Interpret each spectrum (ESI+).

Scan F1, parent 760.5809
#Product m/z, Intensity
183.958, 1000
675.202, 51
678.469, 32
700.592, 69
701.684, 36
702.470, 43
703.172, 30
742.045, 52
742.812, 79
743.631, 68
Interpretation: The ion is C42H83NO8P+. This scan alone may not settle the call. Some main peaks are unassigned, so the spectrum may be mixed. RT = 88.0 min

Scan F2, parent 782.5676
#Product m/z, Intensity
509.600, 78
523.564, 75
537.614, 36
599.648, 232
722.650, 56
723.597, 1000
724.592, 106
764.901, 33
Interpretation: The ion is C42H82NNaO8P+. This scan alone may not settle the call. RT = 87.1 min

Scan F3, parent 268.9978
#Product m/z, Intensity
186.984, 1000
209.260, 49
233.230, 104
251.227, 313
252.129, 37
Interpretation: Probably not a sample metabolite as such: salt cluster ion, C6H9O6Na4+. This scan alone may not settle the call. Estimated probability 0.95. RT = 87.9 min

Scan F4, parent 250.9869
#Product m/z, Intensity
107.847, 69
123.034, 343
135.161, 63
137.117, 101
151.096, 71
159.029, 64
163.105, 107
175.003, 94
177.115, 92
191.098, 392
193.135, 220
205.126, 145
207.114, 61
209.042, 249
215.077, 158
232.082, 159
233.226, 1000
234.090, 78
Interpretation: Likely inorganic or metal-containing ion. This scan alone may not settle the call. Estimated probability 0.78. RT = 87.9 min

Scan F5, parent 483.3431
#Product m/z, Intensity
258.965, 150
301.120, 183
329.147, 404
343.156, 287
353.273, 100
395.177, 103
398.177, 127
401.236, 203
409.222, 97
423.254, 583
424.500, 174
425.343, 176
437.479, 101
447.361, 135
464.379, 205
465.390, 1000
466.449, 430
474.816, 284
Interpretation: Best ion formula, uncertain: C29H48NaO4+. This ion alone may not settle the call. RT = 87.5 min

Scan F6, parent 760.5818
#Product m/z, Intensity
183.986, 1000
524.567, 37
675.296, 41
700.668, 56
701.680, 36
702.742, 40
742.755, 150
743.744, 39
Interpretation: Best ion formula, uncertain: C42H83NO8P+. This scan alone may not settle the call. RT = 87.0 min

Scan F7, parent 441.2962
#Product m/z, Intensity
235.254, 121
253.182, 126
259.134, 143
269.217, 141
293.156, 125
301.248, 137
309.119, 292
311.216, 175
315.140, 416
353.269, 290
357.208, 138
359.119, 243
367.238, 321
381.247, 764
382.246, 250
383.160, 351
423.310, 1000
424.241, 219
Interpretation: Best ion formula, uncertain: C26H42NaO4+. This ion alone may not settle the call. RT = 87.2 min

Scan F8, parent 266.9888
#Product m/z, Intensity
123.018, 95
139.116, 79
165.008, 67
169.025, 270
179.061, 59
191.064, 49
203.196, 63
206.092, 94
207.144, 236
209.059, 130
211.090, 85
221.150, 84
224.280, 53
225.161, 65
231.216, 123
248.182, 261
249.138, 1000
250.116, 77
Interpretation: Likely inorganic or metal-containing ion. This scan alone may not settle the call. Estimated probability 0.78. RT = 87.7 min

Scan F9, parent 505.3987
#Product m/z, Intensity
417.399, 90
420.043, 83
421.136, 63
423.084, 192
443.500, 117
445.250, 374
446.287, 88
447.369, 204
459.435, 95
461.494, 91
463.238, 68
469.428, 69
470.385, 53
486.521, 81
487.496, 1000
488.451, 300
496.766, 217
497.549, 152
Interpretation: Best ion formula, uncertain: C30H53N2O4+. This scan alone may not settle the call. Some main peaks are unassigned, so the spectrum may be mixed. RT = 87.3 min

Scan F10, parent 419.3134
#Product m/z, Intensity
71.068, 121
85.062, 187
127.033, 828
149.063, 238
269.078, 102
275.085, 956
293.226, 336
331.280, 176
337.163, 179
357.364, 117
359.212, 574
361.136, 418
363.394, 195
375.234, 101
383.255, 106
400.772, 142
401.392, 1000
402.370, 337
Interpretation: The ion is C26H43O4+. This scan alone may not settle the call. Some main peaks are unassigned, so the spectrum may be mixed. RT = 87.6 min

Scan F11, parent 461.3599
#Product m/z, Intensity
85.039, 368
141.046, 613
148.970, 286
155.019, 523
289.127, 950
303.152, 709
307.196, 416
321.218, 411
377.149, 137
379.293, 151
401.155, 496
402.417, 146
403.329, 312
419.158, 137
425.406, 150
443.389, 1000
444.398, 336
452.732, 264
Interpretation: Best ion formula, uncertain: C29H49O4+. This scan alone may not settle the call. Some main peaks are unassigned, so the spectrum may be mixed. RT = 87.4 min

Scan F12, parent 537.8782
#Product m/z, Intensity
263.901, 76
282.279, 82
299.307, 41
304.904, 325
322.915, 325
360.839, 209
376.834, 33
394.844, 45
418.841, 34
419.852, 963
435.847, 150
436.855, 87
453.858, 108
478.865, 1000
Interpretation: Likely inorganic or metal-containing ion. Estimated probability 0.80. RT = 87.3 min

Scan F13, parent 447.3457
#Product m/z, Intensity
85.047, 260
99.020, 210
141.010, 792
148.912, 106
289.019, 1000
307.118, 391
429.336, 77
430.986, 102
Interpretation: Best ion formula, uncertain: C28H47O4+. This scan alone may not settle the call. Some main peaks are unassigned, so the spectrum may be mixed. RT = 88.4 min

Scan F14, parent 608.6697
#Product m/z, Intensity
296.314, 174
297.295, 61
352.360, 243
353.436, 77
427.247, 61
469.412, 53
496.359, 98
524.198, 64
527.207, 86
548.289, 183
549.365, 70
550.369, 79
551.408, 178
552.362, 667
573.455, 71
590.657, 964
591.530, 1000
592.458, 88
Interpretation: Best ion formula, uncertain: C41H86NO+. This scan alone may not settle the call. RT = 86.9 min

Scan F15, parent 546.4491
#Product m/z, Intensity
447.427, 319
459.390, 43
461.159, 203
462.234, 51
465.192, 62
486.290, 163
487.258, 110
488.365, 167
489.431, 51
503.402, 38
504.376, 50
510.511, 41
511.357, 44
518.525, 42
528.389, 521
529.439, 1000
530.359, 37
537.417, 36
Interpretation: Best ion formula, uncertain: C34H60NO4+. This scan alone may not settle the call. Some main peaks are unassigned, so the spectrum may be mixed. RT = 87.6 min

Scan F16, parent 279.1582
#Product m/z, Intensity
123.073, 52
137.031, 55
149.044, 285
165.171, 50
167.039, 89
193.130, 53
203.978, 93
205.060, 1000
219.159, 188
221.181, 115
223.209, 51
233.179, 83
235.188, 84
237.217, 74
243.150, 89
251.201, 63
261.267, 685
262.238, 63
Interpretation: The ion is C16H23O4+. This scan alone may not settle the call. Some main peaks are unassigned, so the spectrum may be mixed. RT = 87.5 min

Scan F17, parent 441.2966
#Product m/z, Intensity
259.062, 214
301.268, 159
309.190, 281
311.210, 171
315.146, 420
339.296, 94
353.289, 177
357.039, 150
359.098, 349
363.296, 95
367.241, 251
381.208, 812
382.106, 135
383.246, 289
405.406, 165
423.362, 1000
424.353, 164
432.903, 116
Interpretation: Best ion formula, uncertain: C26H42NaO4+. This ion alone may not settle the call. Some main peaks are unassigned, so the spectrum may be mixed. RT = 88.3 min

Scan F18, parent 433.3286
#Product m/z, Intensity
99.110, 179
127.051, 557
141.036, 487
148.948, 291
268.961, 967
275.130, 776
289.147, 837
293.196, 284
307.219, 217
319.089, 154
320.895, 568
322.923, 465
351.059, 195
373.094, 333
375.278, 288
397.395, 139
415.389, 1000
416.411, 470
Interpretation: Best ion formula, uncertain: C27H45O4+. This scan alone may not settle the call. Some main peaks are unassigned, so the spectrum may be mixed. RT = 87.4 min

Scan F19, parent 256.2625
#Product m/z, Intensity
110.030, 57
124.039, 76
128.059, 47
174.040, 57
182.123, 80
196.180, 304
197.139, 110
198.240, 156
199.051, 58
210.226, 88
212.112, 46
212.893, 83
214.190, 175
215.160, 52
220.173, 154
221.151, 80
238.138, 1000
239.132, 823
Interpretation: Best ion formula, uncertain: C16H34NO+. Some main peaks are unassigned, so the spectrum may be mixed. RT = 88.3 min

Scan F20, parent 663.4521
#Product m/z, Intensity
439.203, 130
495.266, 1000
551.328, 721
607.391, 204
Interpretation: [M+H]+ of C42H63O4P; best candidate, uncertain: Tris(2,4-di-tert-butylphenyl)phosphate, CC(C)(C)c1ccc(OP(=O)(Oc2ccc(C(C)(C)C)cc2C(C)(C)C)Oc2ccc(C(C)(C)C)cc2C(C)(C)C)c(C(C)(C)C)c1. Likely class: Organic phosphoric acids and derivatives. Estimated probability 0.54. RT = 87.7 min.
Candidates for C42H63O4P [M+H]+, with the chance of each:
- Tris(2,4-di-tert-butylphenyl)phosphate, CC(C)(C)c1ccc(OP(=O)(Oc2ccc(C(C)(C)C)cc2C(C)(C)C)Oc2ccc(C(C)(C)C)cc2C(C)(C)C)c(C(C)(C)C)c1, p=0.54
- tris(3,5-ditert-butylphenyl) phosphate, CC(C)(C)c1cc(OP(=O)(Oc2cc(C(C)(C)C)cc(C(C)(C)C)c2)Oc2cc(C(C)(C)C)cc(C(C)(C)C)c2)cc(C(C)(C)C)c1, p=0.04
- none of these, p=0.42
Peak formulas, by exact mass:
- 439.203 C26H32O4P+
- 495.266 C30H40O4P+ loss of C12H24
- 551.328 C34H48O4P+ loss of C8H16
- 607.391 C38H56O4P+ loss of C4H8

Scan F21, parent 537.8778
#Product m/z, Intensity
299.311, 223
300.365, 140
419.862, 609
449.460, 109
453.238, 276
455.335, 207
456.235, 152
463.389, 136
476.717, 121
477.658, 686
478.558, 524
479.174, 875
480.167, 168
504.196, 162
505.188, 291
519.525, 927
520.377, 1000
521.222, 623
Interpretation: Likely inorganic or metal-containing ion. This scan alone may not settle the call. Estimated probability 0.78. RT = 88.5 min

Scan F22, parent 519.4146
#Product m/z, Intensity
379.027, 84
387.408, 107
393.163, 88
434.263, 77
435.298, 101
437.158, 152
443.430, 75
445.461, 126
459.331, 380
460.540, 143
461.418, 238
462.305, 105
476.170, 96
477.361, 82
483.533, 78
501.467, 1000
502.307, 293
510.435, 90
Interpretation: Best ion formula, uncertain: C31H55N2O4+. This scan alone may not settle the call. RT = 87.9 min

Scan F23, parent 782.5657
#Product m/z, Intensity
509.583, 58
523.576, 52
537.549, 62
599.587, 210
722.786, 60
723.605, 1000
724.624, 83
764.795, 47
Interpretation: Best ion formula, uncertain: C42H82NNaO8P+. This ion alone may not settle the call. RT = 88.3 min

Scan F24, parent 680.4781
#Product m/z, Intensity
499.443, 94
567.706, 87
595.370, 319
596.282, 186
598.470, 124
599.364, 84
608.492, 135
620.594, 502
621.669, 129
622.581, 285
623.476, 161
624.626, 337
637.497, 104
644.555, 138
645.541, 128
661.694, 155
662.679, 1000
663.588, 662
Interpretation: Best ion formula, uncertain: C42H67NO4P+. This ion alone may not settle the call. Some main peaks are unassigned, so the spectrum may be mixed. RT = 88.0 min

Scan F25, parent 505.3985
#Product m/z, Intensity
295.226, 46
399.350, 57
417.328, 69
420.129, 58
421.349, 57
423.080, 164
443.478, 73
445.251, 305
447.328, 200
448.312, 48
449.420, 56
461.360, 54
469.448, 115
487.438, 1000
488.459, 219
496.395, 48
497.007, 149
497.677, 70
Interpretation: Best ion formula, uncertain: C30H53N2O4+. This scan alone may not settle the call. Some main peaks are unassigned, so the spectrum may be mixed. RT = 88.5 min

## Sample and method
Sample origin: Homo sapiens
Acquired on: LTQ Orbitrap Velos
This injection: method: lipidomics, positive mode; time: 0 hours; material: Calu-3 2B4 cells; treatment: icMERS-CoV infection
Data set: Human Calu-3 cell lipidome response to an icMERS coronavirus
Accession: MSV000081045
